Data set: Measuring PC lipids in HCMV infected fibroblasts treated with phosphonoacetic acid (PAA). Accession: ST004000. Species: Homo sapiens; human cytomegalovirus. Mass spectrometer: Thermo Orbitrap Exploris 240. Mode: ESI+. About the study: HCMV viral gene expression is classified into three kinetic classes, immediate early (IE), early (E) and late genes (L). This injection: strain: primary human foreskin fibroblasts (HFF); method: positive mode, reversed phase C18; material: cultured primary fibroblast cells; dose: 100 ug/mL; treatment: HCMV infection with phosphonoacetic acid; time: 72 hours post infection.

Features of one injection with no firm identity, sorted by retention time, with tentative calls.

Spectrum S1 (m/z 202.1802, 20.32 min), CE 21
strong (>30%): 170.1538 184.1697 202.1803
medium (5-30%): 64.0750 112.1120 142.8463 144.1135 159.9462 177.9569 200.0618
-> Tentative composition C11H24NO2+. This spectrum alone may not be enough to confirm it. Estimated probability 0.84.
Fragment ions: m/z 112.1120 C7H14N+ loss of C4H10O2; m/z 170.1538 C10H20NO+ loss of CH4O; m/z 184.1697 C11H22NO+ loss of H2O; m/z 202.1803 precursor
Possible structures for C11H23NO2 [M+H]+ (probability): 11-aminoundecanoicacid, NCCCCCCCCCCC(=O)O (16%); something else (84%)

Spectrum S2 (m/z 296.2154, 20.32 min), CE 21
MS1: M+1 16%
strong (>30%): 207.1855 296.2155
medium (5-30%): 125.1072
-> Tentative formulas, best first: C16H30N3S+ 0.75. Under C16H30N3S+: fragment formulas: 207.1855 C13H23N2+, 125.1072 C7H13N2+.

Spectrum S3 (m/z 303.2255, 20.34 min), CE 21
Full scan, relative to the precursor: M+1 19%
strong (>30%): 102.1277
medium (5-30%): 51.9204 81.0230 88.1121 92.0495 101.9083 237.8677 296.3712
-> Unknown.

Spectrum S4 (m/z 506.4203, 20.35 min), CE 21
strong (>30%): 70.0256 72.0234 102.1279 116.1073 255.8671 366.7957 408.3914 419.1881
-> Tentative composition C31H56NO4+. Much of the strong signal is not assigned to this ion. The spectrum may be mixed.

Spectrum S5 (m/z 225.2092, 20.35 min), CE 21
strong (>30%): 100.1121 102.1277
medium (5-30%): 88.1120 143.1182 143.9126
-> No confident match or formula. The spectrum may be mixed.

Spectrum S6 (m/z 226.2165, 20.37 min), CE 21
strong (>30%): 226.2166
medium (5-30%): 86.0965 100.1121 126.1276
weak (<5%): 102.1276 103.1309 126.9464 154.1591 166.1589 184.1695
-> Tentative composition C14H28NO+. Estimated probability 0.84.
Fragment ions: m/z 86.0965 C5H12N+; m/z 100.1121 C6H14N+; m/z 102.1276 C6H16N+; m/z 126.1276 C8H16N+; m/z 154.1591 C10H20N+ loss of C4H8O; m/z 166.1589 C11H20N+ loss of C3H8O; m/z 184.1695 C11H22NO+ loss of C3H6; m/z 226.2166 precursor

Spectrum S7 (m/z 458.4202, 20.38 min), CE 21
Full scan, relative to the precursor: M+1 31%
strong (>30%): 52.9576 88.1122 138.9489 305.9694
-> Tentative composition C27H56NO4+. Much of the strong signal is not assigned to this ion.

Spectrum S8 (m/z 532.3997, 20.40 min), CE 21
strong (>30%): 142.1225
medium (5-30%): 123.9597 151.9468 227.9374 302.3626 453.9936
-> Tentative composition C32H54NO5+. A better scan would help confirm this. The spectrum may be mixed.

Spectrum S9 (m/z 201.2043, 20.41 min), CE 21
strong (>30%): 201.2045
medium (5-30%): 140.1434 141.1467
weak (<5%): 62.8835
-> Ion formula C12H26NO+; adduct and structure open. The selected precursor is its M+1 isotope peak.

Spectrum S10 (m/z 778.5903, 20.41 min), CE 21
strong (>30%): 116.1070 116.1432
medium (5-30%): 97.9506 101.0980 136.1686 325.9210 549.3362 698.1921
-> Unassigned. The spectrum may be mixed.

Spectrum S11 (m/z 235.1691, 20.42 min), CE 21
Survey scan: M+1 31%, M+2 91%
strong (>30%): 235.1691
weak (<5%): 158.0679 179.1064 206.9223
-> Tentative composition C15H23O2+.

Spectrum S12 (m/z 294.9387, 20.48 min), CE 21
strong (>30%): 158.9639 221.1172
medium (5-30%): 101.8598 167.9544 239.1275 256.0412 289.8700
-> Probably not a sample metabolite as such: salt cluster ion, C4O4F6Na3+. A better scan would help confirm this. Estimated probability 0.93.

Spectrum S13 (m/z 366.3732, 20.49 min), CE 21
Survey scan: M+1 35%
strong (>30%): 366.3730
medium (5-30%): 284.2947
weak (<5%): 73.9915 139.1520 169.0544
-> Tentative composition C24H48NO+. Estimated probability 0.89.
Fragment ions: m/z 284.2947 C18H38NO+ loss of C6H10; m/z 366.3730 precursor
Possible structures for C24H47NO [M+H]+ (probability): N-cyclohexyloctadecanamide, CCCCCCCCCCCCCCCCCC(=O)NC1CCCCC1 (14%); something else (86%)

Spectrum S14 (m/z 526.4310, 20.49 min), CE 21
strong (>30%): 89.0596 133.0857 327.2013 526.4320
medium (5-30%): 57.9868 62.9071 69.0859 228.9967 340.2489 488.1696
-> Ion formula C27H60NO8+; adduct and structure open. A better scan would help confirm this.

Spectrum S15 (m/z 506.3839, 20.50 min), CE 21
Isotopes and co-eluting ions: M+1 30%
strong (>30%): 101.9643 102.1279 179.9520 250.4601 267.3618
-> Tentative composition C30H52NO5+. Much of the strong signal is not assigned to this ion.

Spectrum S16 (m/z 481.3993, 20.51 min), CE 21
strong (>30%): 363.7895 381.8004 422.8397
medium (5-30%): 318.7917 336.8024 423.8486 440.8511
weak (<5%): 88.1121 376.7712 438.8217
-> Tentative composition C28H53N2O4+. This ion alone may not settle the call. Much of the strong signal is not assigned to this ion. The spectrum may be mixed.

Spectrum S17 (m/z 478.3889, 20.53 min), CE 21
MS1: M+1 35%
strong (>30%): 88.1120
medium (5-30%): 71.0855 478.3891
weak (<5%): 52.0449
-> Tentative composition C29H52NO4+. Estimated probability 0.74.
Fragment ions: m/z 71.0855 C5H11+; m/z 88.1120 C5H14N+; m/z 478.3891 precursor

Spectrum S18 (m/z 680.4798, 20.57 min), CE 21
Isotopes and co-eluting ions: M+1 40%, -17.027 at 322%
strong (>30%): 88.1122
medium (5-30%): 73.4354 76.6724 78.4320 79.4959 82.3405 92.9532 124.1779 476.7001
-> Ion formula C42H67NO4P+; adduct and structure open. This ion alone may not settle the call. Much of the strong signal is not assigned to this ion.

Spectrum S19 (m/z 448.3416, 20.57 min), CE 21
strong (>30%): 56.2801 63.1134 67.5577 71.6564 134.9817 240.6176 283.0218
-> Tentative composition C27H46NO4+. A better scan would help confirm this. Much of the strong signal is not assigned to this ion.

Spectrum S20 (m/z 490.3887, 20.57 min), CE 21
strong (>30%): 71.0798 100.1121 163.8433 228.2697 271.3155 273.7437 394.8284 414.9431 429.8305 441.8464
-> Tentative composition C30H52NO4+. Much of the strong signal is not assigned to this ion.

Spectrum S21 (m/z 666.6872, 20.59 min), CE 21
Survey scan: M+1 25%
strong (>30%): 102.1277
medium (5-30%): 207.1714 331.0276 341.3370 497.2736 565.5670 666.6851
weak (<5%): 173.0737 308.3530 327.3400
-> Tentative formulas, best first: C42H88N3O2+ 0.16.

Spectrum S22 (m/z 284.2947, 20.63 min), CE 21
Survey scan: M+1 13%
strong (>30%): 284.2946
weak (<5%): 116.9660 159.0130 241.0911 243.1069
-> Ion formula C18H38NO+; adduct and structure open. May be an in-source fragment.

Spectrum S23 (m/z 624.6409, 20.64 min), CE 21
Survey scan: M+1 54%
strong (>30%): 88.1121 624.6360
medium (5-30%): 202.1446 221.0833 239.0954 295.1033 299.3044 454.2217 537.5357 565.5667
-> Precursor loses C3H9N to 565.5667.

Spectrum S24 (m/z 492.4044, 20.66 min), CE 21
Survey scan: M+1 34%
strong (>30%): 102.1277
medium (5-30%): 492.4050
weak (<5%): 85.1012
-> Tentative composition C30H54NO4+. A better scan would help confirm this. Estimated probability 0.80.
Fragment ions: m/z 85.1012 C6H13+; m/z 492.4050 precursor

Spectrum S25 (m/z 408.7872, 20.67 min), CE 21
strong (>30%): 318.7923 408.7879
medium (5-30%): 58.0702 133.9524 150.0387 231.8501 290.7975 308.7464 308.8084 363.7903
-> Likely inorganic or metal-containing ion. Estimated probability 0.80.

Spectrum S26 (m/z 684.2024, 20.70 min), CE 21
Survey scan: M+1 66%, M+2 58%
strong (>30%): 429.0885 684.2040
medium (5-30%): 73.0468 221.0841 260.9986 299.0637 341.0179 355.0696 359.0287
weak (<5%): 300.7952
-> Likely siloxane background ion. Estimated probability 0.95.

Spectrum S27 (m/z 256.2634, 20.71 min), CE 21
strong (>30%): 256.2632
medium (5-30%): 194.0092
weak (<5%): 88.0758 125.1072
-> Ion formula C16H34NO+; adduct and structure open. May be an in-source fragment. The spectrum may be mixed.

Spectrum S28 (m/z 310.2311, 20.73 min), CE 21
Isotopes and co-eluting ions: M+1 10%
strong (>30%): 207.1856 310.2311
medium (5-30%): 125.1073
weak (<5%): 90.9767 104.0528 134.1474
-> Tentative composition C17H32N3S+. Estimated probability 0.56.
Fragment ions: m/z 125.1073 C7H13N2+; m/z 207.1856 C13H23N2+; m/z 310.2311 precursor
Possible structures for C17H31N3S [M+H]+ (probability): N,N'-dicyclohexylthiomorpholine-4-carboximidamide, C1CCC(N=C(NC2CCCCC2)N2CCSCC2)CC1 (46%); something else (54%)

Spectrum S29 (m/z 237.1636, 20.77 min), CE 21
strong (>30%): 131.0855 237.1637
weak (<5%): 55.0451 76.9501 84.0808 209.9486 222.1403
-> Tentative composition C18H21+. Estimated probability 0.68.
Fragment ions: m/z 131.0855 C10H11+; m/z 222.1403 C17H18+•; m/z 237.1637 precursor

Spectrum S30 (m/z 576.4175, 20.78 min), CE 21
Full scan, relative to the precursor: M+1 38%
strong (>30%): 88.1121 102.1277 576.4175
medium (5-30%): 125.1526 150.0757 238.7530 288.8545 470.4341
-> Tentative formulas, best first: C34H59NO4P+ 0.44.
